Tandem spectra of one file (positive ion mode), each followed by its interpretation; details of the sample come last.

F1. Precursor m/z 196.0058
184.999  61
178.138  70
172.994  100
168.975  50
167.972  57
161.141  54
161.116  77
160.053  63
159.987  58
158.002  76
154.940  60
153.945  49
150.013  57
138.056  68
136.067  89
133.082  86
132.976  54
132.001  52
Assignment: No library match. No confident formula. tR 1.0 min.

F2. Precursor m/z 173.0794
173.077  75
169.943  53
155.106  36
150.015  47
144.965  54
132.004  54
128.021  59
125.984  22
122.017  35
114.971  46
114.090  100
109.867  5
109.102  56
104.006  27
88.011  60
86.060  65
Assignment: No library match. No confident formula. Losses from the precursor: C2H7N to 128.021. tR 1.3 min.

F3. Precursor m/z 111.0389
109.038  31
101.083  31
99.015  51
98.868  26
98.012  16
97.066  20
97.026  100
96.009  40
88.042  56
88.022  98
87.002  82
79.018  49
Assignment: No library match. No confident formula. tR 3.1 min.

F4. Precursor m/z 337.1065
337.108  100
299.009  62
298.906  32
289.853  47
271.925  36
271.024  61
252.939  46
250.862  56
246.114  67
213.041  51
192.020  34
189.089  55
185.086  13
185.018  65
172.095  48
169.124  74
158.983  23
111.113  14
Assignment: Tentative composition C18H18NaO5+. This ion alone may not settle the call. Some main peaks are unassigned, so the spectrum may be mixed. tR 3.3 min.

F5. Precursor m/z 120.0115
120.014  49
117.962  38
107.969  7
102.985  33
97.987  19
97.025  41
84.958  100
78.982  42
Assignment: Tentative composition C3H6NO2S+. Some main peaks are unassigned, so the spectrum may be mixed. tR 3.5 min.

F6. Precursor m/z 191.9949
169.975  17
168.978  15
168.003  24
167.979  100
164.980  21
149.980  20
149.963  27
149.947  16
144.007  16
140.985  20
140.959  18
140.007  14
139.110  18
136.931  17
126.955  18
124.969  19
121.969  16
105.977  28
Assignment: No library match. No confident formula. Losses from the precursor: C3H6 to 149.947. tR 4.0 min.

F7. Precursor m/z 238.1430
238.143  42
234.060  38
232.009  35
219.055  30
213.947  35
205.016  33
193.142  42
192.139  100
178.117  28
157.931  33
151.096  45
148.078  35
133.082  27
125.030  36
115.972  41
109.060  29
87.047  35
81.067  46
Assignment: Tentative composition C13H20NO3+. A better scan would help confirm this. Some main peaks are unassigned, so the spectrum may be mixed. tR 4.5 min.

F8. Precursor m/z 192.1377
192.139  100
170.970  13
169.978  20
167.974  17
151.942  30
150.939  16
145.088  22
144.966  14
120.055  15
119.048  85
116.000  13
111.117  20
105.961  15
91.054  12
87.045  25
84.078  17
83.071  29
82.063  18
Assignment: Ion formula C12H18NO+; adduct and structure open. A better scan would help confirm this. Some main peaks are unassigned, so the spectrum may be mixed. tR 4.9 min.

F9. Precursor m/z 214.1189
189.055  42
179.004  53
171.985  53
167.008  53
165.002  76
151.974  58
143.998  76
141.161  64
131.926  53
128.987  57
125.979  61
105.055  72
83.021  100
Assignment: Tentative composition C12H17NNaO+. This ion alone may not settle the call. Some main peaks are unassigned, so the spectrum may be mixed. tR 4.9 min.

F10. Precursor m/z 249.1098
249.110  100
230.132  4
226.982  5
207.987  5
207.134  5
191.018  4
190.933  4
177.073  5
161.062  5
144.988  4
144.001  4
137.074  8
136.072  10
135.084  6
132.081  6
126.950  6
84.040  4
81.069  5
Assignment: Tentative composition C12H18NaO4+. This ion alone may not settle the call. tR 5.2 min.

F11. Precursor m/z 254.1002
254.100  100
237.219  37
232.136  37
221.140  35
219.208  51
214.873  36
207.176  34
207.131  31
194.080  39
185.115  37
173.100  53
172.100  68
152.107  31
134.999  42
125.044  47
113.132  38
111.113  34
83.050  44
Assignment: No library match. No confident formula. Losses from the precursor: C2H4O2 to 194.080. tR 5.9 min.

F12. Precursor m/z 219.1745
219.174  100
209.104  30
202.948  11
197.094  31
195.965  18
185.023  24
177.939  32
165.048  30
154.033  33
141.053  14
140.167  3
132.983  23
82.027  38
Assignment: Tentative composition C15H23O+. A better scan would help confirm this. Some main peaks are unassigned, so the spectrum may be mixed. tR 6.3 min.

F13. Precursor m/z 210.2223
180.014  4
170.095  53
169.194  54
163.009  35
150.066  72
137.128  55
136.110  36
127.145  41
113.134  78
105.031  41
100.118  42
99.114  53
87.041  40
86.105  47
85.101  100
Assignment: Tentative composition C14H28N+. Some main peaks are unassigned, so the spectrum may be mixed. tR 6.7 min.

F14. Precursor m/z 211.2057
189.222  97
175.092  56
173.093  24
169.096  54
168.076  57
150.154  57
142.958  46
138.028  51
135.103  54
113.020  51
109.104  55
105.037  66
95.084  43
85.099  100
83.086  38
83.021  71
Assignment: Tentative composition C14H27O+. A better scan would help confirm this. Some main peaks are unassigned, so the spectrum may be mixed. tR 7.2 min.

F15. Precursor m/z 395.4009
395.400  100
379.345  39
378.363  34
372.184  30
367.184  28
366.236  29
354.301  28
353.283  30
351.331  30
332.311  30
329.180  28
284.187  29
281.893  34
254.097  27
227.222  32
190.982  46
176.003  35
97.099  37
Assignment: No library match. No confident formula. tR 7.4 min.

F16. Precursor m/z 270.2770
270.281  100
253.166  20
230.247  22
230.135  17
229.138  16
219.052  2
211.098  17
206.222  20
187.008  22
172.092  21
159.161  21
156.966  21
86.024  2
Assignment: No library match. No confident formula. tR 7.5 min.

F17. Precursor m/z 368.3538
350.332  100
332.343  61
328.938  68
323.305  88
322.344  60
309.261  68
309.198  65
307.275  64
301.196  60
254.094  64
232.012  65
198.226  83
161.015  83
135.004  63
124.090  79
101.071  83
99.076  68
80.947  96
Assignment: Tentative composition C23H46NO2+. A better scan would help confirm this. Some main peaks are unassigned, so the spectrum may be mixed. tR 7.5 min.

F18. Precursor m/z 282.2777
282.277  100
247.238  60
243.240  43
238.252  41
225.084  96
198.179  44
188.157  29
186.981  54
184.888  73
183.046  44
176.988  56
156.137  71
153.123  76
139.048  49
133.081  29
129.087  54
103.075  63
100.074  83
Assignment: Tentative composition C18H36NO+. A better scan would help confirm this. Some main peaks are unassigned, so the spectrum may be mixed. tR 7.5 min.

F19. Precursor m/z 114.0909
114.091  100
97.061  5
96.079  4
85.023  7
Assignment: Tentative composition C6H12NO+. tR 9.2 min.

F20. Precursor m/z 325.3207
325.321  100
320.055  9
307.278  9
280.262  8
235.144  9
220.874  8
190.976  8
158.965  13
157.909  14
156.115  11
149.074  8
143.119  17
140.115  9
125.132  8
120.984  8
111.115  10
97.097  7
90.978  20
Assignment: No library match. No confident formula. Losses from the precursor: C2H7N to 280.262. Fragments with one fitting formula: 125.132 C9H17+. tR 9.8 min.

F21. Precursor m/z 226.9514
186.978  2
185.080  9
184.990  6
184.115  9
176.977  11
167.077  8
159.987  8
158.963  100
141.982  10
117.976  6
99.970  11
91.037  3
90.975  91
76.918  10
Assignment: Probably not a sample metabolite as such: salt cluster ion, C3HO4F3Na3+. A better scan would help confirm this. Confidence 0.94. tR 9.8 min.

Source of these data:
Acquired on: maXis
Study design: Skin swabs from Hadza people and from chimpanzees, plus environmental items such as repellents, were profiled by untargeted LC-MS/MS. The design compares skin of different body sites and species against control blanks.
Run type: blank
Method: C18 reversed-phase, positive mode, maXis
Dataset: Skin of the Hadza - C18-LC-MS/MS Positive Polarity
